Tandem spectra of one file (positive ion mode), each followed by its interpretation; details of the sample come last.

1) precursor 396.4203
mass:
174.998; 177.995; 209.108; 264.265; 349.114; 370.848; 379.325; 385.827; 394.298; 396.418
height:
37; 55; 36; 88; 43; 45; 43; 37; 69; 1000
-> Ion formula probably C26H54NO+. A better scan would help confirm this. tR 780 s.

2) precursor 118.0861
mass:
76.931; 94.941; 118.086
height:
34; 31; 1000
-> Ion formula probably C5H12NO2+. A better scan would help confirm this. tR 785 s.

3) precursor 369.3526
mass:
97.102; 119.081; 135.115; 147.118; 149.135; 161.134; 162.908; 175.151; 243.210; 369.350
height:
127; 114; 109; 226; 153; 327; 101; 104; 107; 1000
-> Ion formula probably C27H45+. tR 786 s.

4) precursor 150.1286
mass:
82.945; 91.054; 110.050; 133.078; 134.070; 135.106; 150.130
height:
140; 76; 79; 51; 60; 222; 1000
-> Mass differences fit C3H9N to 91.054. Fragments with one fitting formula: 91.054 C7H7+. tR 790 s.

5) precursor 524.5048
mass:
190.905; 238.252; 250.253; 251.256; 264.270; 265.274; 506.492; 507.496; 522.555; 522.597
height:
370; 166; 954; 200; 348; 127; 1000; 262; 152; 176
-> Likely formula C33H65NO3 ([M+H]+, ion C33H66NO3+). A better scan would help confirm this. (p = 0.87). tR 794 s.

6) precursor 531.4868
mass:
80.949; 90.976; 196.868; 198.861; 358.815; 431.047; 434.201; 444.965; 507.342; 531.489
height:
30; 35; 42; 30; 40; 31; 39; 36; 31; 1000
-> Composition C32H64N2NaO2+; not identified further. Another ion of the same compound would help confirm this. tR 799 s.

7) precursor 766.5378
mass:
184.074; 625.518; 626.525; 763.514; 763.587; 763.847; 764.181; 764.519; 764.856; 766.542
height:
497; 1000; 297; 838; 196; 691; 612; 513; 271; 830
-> Mass differences fit C2H8NO4P to 625.518. Ion formula probably C43H77NO8P+. tR 805 s.

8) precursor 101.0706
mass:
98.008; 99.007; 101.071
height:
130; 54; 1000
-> Ion formula probably C4H9N2O+. A better scan would help confirm this. tR 807 s.

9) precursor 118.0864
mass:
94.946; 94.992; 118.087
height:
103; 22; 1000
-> Ion formula probably C5H12NO2+. A better scan would help confirm this. tR 814 s.

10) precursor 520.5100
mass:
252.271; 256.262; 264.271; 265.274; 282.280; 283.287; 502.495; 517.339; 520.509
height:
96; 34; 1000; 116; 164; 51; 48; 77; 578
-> Composition C34H66NO2+; not identified further. A better scan would help confirm this. tR 818 s.

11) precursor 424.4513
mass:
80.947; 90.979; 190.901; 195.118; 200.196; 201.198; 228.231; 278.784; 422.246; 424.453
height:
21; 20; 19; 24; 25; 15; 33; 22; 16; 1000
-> Ion formula probably C28H58NO+. tR 822 s.

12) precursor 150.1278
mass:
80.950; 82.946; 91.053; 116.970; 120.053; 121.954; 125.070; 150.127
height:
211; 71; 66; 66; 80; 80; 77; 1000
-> Ion formula probably C10H16N+. tR 830 s.

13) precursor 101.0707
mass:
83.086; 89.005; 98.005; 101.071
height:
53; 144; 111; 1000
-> Ion formula probably C4H9N2O+. A better scan would help confirm this. tR 841 s.

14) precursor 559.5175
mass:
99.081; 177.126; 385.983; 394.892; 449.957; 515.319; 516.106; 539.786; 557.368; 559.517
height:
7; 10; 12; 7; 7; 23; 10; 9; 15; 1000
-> Composition C34H68N2NaO2+; not identified further. Another ion of the same compound would help confirm this. tR 851 s.

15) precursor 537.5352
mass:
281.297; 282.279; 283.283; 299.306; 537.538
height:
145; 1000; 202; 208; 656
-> Tentatively N-[2-(hexadecanoylamino)ethyl]hexadecanamide, CCCCCCCCCCCCCCCC(=O)NCCNC(=O)CCCCCCCCCCCCCCC or a related isomer (C34H68N2O2, [M+H]+). Likely class: Fatty Acyls. (p = 0.51). tR 853 s.
Ranked candidates for C34H68N2O2 [M+H]+: N-[2-(hexadecanoylamino)ethyl]hexadecanamide, CCCCCCCCCCCCCCCC(=O)NCCNC(=O)CCCCCCCCCCCCCCC 0.40; not listed 0.60

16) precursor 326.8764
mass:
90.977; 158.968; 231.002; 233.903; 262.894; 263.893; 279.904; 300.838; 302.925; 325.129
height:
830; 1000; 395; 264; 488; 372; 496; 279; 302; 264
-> Reads as inorganic or metal-containing ion. (p = 0.65). tR 863 s.

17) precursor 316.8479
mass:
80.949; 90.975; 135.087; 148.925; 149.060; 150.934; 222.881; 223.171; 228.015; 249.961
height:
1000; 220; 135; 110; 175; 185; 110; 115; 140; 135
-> Reads as inorganic or metal-containing ion. (p = 0.65). tR 867 s.

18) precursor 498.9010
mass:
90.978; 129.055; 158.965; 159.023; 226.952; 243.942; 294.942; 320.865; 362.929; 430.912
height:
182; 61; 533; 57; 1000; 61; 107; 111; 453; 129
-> Reads as inorganic or metal-containing ion. (p = 0.80). tR 876 s.

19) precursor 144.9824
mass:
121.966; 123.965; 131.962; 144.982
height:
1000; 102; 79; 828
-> Reads as inorganic or metal-containing ion. (p = 0.80). tR 877 s.

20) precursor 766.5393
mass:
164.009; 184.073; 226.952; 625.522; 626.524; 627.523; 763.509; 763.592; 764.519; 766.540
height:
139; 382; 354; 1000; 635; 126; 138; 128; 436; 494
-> Mass differences fit C2H8NO4P to 625.522. Composition C43H77NO8P+; not identified further. tR 877 s.

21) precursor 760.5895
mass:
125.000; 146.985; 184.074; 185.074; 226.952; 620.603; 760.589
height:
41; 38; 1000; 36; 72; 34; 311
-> Likely formula C42H82NO8P ([M+H]+, ion C42H83NO8P+). Likely class: Glycerophospholipids. A better scan would help confirm this. (p = 0.85). tR 878 s.

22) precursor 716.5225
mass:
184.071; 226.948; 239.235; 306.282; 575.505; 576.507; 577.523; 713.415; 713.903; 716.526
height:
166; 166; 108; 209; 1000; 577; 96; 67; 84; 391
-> Mass differences fit C2H8NO4P to 575.505. Composition C39H75NO8P+; not identified further. tR 879 s.

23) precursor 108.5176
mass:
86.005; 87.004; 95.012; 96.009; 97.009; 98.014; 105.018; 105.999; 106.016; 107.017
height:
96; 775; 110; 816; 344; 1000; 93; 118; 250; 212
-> Unknown. tR 881 s.

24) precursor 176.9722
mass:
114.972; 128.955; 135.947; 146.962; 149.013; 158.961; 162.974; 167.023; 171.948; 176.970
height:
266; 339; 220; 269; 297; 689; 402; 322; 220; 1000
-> Reads as inorganic or metal-containing ion. (p = 0.65). tR 894 s.

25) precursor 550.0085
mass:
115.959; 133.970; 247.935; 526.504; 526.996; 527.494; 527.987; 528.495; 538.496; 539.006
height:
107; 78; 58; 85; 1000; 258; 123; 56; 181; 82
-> Reads as inorganic or metal-containing ion. A better scan would help confirm this. (p = 0.76). tR 895 s.

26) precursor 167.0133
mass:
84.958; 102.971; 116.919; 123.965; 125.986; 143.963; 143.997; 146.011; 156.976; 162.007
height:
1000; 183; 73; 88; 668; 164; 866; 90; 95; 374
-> Reads as inorganic or metal-containing ion. (p = 0.80). tR 896 s.

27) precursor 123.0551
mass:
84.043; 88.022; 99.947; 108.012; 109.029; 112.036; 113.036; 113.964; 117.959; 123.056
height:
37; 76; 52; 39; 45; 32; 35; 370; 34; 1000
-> Ion formula probably C6H7N2O+. A better scan would help confirm this. tR 897 s.

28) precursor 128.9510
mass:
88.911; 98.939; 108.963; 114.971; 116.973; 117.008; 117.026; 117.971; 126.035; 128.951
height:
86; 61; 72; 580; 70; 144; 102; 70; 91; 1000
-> Reads as inorganic or metal-containing ion. (p = 0.65). tR 897 s.

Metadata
Source: Mus musculus
Acquired on: maXis
Treatment: Streptococcus with saline
Material: small intestine
Project: CalTech murine model autism study
Tags: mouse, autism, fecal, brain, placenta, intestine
